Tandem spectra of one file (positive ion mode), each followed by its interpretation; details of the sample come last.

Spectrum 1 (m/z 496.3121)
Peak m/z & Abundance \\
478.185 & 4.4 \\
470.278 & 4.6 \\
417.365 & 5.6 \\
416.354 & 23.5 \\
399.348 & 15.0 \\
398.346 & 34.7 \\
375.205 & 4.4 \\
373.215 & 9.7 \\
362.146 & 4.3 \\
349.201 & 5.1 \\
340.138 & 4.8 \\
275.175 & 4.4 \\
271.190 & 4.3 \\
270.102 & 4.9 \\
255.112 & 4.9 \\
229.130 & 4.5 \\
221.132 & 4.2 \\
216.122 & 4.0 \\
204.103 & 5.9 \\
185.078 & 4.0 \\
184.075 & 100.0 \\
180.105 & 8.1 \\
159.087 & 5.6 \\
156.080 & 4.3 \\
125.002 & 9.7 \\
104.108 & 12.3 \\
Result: Precursor loses SO3 to 416.354. Low-mass fragments fit 104.108 C5H14NO+. Eluted at 5.3 min.

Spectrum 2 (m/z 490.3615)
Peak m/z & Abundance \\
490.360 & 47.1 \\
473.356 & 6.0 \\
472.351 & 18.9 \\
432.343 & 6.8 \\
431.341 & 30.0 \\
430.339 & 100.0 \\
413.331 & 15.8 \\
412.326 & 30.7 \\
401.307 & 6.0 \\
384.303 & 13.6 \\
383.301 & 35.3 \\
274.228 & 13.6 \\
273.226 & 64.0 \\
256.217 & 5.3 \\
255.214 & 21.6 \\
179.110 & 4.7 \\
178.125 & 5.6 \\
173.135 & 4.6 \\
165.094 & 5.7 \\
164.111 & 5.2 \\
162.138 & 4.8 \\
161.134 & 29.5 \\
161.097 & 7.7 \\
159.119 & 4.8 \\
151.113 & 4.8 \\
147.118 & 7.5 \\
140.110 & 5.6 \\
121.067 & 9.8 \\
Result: Precursor loses H2O to 472.351, C2H4O2 to 430.339. Eluted at 6.2 min.

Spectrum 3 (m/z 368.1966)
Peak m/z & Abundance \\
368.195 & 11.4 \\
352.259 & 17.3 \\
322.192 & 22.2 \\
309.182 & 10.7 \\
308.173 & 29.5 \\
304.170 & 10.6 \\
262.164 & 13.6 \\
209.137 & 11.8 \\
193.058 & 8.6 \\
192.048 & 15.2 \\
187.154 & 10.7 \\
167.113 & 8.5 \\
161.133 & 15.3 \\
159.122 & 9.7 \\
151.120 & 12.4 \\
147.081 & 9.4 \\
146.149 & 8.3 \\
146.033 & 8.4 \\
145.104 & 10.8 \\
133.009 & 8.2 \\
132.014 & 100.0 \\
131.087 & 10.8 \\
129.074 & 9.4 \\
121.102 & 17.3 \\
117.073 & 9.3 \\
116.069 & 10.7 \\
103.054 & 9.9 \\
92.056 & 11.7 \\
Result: Precursor loses CH2O2 to 322.192, C2H4O2 to 308.173. Low-mass fragments fit 161.133 C12H17+, 121.102 C9H13+, 116.069 C5H10NO2+, 103.054 C8H7+. Eluted at 6.6 min.

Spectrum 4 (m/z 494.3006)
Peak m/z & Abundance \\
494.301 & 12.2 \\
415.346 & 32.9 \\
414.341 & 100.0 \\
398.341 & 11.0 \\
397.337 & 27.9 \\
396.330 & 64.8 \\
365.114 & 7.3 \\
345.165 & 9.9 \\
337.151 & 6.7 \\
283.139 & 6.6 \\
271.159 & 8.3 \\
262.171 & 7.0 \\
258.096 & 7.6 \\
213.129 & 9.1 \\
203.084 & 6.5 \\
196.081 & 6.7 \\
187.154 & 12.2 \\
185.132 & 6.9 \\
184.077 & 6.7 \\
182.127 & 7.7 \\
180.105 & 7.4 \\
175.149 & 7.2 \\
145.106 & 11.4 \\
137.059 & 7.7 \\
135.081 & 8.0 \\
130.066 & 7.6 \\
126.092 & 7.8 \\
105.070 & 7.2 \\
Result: Precursor loses SO3 to 414.341. Low-mass fragments fit 130.066 C9H8N+, 105.070 C8H9+. Eluted at 5.6 min.

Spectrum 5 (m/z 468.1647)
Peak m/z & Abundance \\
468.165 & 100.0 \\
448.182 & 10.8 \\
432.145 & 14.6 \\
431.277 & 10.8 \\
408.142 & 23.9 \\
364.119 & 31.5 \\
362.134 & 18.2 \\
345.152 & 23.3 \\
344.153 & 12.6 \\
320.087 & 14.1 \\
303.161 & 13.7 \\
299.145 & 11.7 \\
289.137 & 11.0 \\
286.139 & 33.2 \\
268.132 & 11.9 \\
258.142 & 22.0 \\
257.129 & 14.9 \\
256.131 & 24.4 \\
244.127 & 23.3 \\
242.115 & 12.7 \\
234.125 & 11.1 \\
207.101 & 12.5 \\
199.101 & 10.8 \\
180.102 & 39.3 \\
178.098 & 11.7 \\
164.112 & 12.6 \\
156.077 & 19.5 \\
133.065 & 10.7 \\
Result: Precursor loses 2 H2O to 432.145, C2H4O2 to 408.142. Eluted at 5.3 min.

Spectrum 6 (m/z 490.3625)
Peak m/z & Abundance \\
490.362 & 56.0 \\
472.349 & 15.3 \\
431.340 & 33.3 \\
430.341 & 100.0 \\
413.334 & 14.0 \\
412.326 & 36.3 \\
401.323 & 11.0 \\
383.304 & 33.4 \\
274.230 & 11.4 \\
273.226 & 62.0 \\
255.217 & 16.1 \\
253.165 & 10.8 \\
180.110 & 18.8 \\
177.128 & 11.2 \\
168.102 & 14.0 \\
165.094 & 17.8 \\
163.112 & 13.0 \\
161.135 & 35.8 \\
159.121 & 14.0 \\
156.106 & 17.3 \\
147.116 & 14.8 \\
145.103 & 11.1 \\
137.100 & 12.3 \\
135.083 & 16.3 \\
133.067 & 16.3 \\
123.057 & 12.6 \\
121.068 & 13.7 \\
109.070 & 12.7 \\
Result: Precursor loses H2O to 472.349, C2H4O2 to 430.341. Low-mass fragments fit 163.112 C11H15O+. Eluted at 6.1 min.

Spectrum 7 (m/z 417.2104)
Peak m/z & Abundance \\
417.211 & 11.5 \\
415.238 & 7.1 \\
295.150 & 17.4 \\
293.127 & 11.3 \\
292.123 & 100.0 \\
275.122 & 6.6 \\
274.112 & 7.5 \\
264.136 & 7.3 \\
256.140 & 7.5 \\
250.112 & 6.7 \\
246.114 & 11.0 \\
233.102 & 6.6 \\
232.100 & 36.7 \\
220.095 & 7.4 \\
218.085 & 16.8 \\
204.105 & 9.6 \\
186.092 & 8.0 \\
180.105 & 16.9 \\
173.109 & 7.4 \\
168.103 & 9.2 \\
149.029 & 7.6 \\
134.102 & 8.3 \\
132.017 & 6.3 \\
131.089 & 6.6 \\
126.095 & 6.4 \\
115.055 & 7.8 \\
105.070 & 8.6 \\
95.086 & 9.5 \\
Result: Low-mass fragments fit 105.070 C8H9+, 95.086 C7H11+. Eluted at 6.2 min.

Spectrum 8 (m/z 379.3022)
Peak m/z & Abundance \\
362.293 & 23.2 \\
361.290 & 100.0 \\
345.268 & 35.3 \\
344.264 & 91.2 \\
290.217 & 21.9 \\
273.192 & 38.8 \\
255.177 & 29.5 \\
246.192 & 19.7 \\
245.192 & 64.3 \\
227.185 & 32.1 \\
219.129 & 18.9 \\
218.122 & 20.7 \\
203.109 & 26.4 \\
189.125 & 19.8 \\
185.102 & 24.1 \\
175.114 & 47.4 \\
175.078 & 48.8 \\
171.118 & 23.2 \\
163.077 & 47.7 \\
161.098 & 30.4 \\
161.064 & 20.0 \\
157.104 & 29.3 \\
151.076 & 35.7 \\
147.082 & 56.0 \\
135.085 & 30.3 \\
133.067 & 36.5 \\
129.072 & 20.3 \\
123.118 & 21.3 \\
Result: Precursor loses H2O to 361.290, H2O + NH3 to 344.264. Eluted at 6.4 min.

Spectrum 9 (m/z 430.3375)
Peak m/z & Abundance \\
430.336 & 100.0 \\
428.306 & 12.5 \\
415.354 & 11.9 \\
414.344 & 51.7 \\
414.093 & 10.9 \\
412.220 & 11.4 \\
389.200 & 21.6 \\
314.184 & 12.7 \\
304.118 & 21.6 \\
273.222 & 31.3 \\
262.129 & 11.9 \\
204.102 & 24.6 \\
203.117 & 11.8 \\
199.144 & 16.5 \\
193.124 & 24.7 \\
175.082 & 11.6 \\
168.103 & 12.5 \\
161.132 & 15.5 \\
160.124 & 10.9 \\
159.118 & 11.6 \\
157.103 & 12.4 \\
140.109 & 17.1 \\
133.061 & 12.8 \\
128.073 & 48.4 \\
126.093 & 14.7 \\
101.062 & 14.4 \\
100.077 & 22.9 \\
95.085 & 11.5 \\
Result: Low-mass fragments fit 161.132 C12H17+, 95.085 C7H11+. Eluted at 5.4 min.

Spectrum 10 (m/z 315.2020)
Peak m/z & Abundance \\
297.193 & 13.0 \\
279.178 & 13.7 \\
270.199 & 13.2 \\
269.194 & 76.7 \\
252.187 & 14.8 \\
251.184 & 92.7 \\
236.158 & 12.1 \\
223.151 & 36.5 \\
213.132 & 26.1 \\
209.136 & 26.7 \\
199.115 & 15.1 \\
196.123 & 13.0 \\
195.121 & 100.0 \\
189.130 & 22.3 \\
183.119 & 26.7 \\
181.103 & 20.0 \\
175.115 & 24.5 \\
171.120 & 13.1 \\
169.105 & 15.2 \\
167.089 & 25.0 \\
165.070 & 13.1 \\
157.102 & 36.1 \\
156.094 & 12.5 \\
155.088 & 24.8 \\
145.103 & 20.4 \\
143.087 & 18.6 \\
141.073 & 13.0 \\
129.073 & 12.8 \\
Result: Precursor loses CH2O2 + H2O to 251.184. Eluted at 6.6 min.

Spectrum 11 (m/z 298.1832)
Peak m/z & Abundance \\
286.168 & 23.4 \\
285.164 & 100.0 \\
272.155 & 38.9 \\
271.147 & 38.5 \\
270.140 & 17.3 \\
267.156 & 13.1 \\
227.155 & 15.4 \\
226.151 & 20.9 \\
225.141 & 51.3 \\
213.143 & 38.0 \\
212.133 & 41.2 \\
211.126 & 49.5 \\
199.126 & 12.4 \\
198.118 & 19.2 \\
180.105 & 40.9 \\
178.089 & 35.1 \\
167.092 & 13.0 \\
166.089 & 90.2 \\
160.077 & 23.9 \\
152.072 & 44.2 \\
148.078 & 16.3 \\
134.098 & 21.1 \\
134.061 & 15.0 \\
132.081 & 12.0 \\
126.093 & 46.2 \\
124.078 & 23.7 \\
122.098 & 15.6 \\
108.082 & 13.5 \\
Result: Unassigned. Eluted at 5.4 min.

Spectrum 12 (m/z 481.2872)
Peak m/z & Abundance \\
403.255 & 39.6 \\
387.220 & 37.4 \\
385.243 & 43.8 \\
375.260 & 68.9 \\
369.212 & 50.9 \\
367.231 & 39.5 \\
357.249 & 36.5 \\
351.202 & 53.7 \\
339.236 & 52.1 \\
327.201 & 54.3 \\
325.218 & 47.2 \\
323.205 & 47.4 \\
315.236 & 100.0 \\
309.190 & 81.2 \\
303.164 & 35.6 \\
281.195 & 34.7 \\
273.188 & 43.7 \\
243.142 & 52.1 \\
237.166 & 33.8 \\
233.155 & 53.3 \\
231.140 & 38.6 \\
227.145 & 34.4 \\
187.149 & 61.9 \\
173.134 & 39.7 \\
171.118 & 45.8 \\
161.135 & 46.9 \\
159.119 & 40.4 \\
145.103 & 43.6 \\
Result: Ranked ion formulas (unconfirmed): C29H41N2O2S+ (100% of fragment height). Eluted at 5.4 min.

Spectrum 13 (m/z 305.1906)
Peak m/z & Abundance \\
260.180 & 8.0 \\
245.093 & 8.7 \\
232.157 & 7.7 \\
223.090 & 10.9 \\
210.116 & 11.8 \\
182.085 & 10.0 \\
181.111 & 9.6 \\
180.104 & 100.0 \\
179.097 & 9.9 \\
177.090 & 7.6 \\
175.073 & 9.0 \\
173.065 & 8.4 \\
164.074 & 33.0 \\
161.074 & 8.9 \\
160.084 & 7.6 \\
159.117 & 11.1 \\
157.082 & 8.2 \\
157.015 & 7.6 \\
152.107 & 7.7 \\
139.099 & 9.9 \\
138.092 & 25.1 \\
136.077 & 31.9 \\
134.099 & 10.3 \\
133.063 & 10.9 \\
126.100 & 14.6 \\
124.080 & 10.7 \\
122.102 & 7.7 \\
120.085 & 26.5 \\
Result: Low-mass fragments fit 159.117 C12H15+. Eluted at 6.0 min.

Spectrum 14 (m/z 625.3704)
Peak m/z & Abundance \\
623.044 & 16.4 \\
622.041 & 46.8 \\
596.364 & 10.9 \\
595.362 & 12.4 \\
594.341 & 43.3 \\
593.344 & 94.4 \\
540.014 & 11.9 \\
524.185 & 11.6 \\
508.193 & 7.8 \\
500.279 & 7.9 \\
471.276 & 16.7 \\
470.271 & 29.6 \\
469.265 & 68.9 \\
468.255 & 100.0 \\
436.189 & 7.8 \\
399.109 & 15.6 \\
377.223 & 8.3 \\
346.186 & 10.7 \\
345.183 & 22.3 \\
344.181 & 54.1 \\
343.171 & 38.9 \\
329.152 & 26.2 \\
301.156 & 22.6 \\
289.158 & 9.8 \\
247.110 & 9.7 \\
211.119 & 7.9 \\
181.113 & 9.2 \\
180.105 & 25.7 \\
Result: Precursor loses CH2O to 595.362, CH4O to 593.344. Eluted at 5.4 min.

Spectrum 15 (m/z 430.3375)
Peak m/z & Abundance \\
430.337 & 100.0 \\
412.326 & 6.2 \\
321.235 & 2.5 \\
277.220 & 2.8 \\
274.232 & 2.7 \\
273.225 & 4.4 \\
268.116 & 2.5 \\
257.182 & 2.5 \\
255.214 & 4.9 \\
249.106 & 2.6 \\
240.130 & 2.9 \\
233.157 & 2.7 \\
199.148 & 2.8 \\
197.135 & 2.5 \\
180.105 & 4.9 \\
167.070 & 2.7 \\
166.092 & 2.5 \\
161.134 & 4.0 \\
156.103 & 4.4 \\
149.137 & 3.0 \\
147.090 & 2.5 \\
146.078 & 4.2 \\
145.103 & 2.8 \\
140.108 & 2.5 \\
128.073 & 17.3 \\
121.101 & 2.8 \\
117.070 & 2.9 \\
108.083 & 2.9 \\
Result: Precursor loses H2O to 412.326. Low-mass fragments fit 140.108 C8H14NO+, 121.101 C9H13+, 117.070 C9H9+. Eluted at 5.4 min.

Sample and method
The study covers: Homo sapiens, Rattus norvegicus
Acquired on: maXis
Preparation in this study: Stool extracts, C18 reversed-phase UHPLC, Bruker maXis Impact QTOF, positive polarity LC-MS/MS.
Run details: material: stool; method: C18 RP-UHPLC, positive mode, Bruker maXis Impact
Data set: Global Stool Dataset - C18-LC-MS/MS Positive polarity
Tags: Stool
